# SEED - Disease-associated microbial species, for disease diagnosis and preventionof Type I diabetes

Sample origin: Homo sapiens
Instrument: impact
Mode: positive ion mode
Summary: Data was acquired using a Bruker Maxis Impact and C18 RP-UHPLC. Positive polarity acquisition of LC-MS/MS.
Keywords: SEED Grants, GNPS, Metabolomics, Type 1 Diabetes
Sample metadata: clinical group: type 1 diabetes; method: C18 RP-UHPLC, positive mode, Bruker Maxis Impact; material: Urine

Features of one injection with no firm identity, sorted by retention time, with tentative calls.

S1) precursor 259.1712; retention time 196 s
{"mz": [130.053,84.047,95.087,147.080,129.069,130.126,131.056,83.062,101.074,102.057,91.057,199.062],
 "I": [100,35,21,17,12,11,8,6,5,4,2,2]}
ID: Fragments with one fitting formula: 95.087 C7H11+, 83.062 C4H7N2+.

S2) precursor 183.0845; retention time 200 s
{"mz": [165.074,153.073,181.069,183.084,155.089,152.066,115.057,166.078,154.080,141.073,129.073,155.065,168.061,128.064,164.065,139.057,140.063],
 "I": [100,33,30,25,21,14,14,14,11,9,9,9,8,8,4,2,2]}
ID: Formula candidates: C10H15OS+ (score 0.68, explains 84%). If right, neutral C10H14OS, [M+H]+. Under C10H15OS+: fragments: 165.074 C10H13S+, 155.089 C9H15S+, 153.073 C9H13S+, 141.073 C8H13S+, 129.073 C7H13S+, 115.057 C6H11S+. Mass differences fit H2O to 165.074, CO to 155.089, CH2O to 153.073.

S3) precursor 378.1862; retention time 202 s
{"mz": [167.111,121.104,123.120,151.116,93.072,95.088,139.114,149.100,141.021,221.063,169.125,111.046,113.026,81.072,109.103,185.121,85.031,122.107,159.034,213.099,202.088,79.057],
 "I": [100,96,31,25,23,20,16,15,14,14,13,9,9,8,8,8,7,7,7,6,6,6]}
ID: Fragments with one fitting formula: 109.103 C8H13+, 81.072 C6H9+.

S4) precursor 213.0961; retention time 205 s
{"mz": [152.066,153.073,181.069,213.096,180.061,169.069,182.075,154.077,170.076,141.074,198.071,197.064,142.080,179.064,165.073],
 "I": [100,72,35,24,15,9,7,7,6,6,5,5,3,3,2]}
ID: Formula candidates: C11H17O2S+ (score 0.40, explains 86%). Mass differences fit CH4O to 181.069.

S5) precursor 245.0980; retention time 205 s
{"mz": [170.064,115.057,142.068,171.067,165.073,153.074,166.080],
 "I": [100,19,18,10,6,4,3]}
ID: Formula candidates: C10H17N2O3S+ (score 0.12, explains 91%). Mass differences fit C2H5NO2 to 170.064.

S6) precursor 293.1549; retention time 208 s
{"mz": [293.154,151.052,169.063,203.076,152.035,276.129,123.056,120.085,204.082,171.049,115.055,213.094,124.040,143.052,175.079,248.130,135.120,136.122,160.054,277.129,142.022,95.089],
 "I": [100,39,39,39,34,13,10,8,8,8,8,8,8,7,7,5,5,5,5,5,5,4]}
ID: Formula candidates: C12H25N2O4S+ (score 0.39, explains 83%). Mass differences fit NH3 to 276.129.

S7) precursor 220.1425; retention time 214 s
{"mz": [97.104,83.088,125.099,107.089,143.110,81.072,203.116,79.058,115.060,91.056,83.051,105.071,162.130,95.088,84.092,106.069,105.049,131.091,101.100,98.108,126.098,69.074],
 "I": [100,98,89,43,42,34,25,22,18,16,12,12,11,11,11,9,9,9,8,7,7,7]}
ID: Mass differences fit NH3 to 203.116. Fragments with one fitting formula: 83.051 C5H7O+.

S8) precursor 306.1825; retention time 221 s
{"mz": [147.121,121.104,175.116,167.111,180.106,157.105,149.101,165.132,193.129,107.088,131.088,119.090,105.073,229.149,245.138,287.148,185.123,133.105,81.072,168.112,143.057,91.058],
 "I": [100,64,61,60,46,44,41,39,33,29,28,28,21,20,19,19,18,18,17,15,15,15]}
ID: Unassigned.
